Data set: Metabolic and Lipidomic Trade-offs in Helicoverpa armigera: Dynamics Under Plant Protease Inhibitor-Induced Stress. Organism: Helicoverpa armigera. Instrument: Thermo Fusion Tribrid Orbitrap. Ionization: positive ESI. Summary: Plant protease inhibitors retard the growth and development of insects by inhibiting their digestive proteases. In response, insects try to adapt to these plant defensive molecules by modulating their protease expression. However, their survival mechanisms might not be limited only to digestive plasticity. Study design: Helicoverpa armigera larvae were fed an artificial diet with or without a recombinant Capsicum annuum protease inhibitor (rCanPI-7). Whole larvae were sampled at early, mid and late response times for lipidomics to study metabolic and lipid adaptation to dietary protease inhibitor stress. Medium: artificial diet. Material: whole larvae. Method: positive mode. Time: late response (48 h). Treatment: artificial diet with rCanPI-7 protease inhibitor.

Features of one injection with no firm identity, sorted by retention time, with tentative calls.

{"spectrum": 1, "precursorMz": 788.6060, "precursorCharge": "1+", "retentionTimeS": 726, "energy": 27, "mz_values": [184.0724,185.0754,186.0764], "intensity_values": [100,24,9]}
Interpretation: Best ion formula, uncertain: C44H85NO8P+. The selected precursor is its M+2 isotope peak.

{"spectrum": 2, "precursorMz": 789.6091, "precursorCharge": "1+", "retentionTimeS": 726, "energy": 27, "mz_values": [86.0960,184.0723,185.0756,186.0764,187.0799], "intensity_values": [3,100,34,25,3], "ion": ["","C5H15NO4P+","","",""]}
Interpretation: Best ion formula, uncertain: C43H86N2O8P+. Another ion of the same compound would help confirm this.

{"spectrum": 3, "precursorMz": 590.5508, "precursorCharge": "1+", "retentionTimeS": 727, "energy": 27, "mz_values": [217.1937,220.2046,234.2201,572.5367], "intensity_values": [4,6,100,26], "ion": ["C16H25+","C15H26N+","C16H28N+","C38H70NO2+ (H2O lost)"]}
Interpretation: Tentatively the lipid Cer 38:3;O2 (C38H71NO3, [M+H]+).

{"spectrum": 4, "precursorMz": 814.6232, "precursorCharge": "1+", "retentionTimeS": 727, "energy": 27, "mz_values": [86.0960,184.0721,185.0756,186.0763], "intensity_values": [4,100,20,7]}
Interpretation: Likely the lipid PC 38:3 (C46H86NO8P, [M+H]+). The selected precursor is its M+2 isotope peak.

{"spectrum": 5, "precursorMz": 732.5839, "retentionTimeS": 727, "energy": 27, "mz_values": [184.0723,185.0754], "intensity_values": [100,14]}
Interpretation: Best ion formula, uncertain: C41H81NO7P+. The selected precursor is its M+2 isotope peak. The spectrum may be mixed.

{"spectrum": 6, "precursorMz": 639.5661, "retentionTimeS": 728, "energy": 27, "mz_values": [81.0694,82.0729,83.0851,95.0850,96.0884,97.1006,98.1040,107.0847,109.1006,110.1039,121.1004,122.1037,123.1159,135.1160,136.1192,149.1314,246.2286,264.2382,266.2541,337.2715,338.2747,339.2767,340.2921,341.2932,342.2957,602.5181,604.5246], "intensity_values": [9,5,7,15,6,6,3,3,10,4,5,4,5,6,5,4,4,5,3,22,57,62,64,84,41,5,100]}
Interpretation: Neutral losses: H2O + NH3 to 604.5246. Low-mass fragments fit 135.1160 C10H15+, 123.1159 C9H15+, 109.1006 C8H13+, 97.1006 C7H13+, 95.0850 C7H11+, 83.0851 C6H11+, 81.0694 C6H9+. Formula: undetermined. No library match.

{"spectrum": 7, "precursorMz": 566.5508, "retentionTimeS": 728, "energy": 27, "mz_values": [196.2048,208.2047,226.2152,236.2358,548.5372], "intensity_values": [10,100,14,6,7], "ion": ["C13H26N+","C14H26N+","C14H28NO+","C16H30N+","C36H70NO2+ (H2O lost)"]}
Interpretation: Tentatively the lipid Cer 36:1;O2 (C36H71NO3, [M+H]+).

{"spectrum": 8, "precursorMz": 548.5400, "precursorCharge": "1+", "retentionTimeS": 730, "energy": 27, "mz_values": [196.2047,208.2046,226.2150,236.2357,548.5365], "intensity_values": [10,100,14,5,5], "ion": ["C13H26N+","C14H26N+","C14H28NO+","C16H30N+","C36H70NO2+ precursor"]}
Interpretation: Tentatively the lipid Cer 36:1;O2 (C36H71NO3, [M+H-H2O]+).

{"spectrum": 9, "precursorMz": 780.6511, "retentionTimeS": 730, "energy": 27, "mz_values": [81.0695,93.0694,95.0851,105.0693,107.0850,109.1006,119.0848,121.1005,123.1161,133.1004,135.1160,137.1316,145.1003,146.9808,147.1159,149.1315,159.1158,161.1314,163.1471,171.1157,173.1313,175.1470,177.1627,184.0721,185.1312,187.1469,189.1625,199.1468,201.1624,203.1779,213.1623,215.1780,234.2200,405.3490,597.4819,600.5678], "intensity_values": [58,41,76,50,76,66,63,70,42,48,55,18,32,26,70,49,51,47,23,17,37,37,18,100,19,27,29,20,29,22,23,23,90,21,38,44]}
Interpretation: Low-mass fragments fit 173.1313 C13H17+, 171.1157 C13H15+, 163.1471 C12H19+, 161.1314 C12H17+, 159.1158 C12H15+, 149.1315 C11H17+, 147.1159 C11H15+, 145.1003 C11H13+, 137.1316 C10H17+, 135.1160 C10H15+, 133.1004 C10H13+, 123.1161 C9H15+, 121.1005 C9H13+, 119.0848 C9H11+, 109.1006 C8H13+, 107.0850 C8H11+, 105.0693 C8H9+, 95.0851 C7H11+, 93.0694 C7H9+, 81.0695 C6H9+. Formula: undetermined. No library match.

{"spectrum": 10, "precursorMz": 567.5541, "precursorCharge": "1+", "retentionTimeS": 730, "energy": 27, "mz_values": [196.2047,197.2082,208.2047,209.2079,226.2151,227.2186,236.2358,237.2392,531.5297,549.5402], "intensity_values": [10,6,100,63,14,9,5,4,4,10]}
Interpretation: Tentatively the lipid Cer 36:1;O2 (C36H71NO3, [M+H]+). The selected precursor is its M+1 isotope peak.

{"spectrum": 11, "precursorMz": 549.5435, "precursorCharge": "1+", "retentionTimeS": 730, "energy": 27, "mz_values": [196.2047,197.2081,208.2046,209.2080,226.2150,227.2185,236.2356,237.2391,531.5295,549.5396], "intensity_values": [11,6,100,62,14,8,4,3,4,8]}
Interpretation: Tentatively the lipid Cer 36:1;O2 (C36H71NO3, [M+H-H2O]+). The selected precursor is its M+1 isotope peak.

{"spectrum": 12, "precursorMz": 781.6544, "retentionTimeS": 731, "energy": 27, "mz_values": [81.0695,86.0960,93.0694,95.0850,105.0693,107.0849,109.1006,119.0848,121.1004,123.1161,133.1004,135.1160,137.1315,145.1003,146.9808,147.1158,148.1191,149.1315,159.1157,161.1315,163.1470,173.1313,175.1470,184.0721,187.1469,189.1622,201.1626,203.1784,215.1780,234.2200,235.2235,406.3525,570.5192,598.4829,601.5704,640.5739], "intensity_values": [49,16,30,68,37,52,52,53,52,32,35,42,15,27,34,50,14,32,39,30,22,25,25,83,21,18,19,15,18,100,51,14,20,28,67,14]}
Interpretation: Low-mass fragments fit 173.1313 C13H17+, 163.1470 C12H19+, 161.1315 C12H17+, 159.1157 C12H15+, 149.1315 C11H17+, 147.1158 C11H15+, 145.1003 C11H13+, 137.1315 C10H17+, 135.1160 C10H15+, 133.1004 C10H13+, 123.1161 C9H15+, 121.1004 C9H13+, 119.0848 C9H11+, 109.1006 C8H13+, 107.0849 C8H11+, 105.0693 C8H9+, 95.0850 C7H11+, 93.0694 C7H9+, 86.0960 C5H12N+, 81.0695 C6H9+. Formula: undetermined. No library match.

{"spectrum": 13, "precursorMz": 641.5115, "precursorCharge": "1+", "retentionTimeS": 732, "energy": 27, "mz_values": [303.2271,311.2923,312.2953,337.2713,339.2871,356.3500,357.3534,359.2532,361.2690,385.3845,641.5074], "intensity_values": [1,1,1,2,2,1,1,2,2,1,100], "ion": ["C18H32NaO2+","C20H39O2+","","","","","","C21H36NaO3+","C21H38NaO3+","","C39H70NaO5+ precursor"]}
Interpretation: Best ion formula, uncertain: C39H70NaO5+.

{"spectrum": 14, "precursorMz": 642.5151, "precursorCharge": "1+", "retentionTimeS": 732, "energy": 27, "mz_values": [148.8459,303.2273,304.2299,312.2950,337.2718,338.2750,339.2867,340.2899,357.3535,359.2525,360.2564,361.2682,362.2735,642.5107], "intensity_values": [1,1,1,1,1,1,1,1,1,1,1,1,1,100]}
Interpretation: Ion formula C39H70NaO5+; adduct and structure open. The selected precursor is its M+1 isotope peak.

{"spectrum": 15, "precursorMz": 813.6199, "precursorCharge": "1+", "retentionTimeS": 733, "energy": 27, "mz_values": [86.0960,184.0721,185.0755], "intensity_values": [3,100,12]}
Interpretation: Lipid PC 38:3 (C46H86NO8P, [M+H]+); chains and positions are not fixed. The selected precursor is its M+1 isotope peak.

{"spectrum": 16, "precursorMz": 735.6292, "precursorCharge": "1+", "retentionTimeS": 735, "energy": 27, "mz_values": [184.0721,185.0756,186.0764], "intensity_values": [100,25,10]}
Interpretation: Lipid SM 36:0;O2 (C41H85N2O6P, [M+H]+); chains and positions are not fixed. The selected precursor is its M+2 isotope peak.
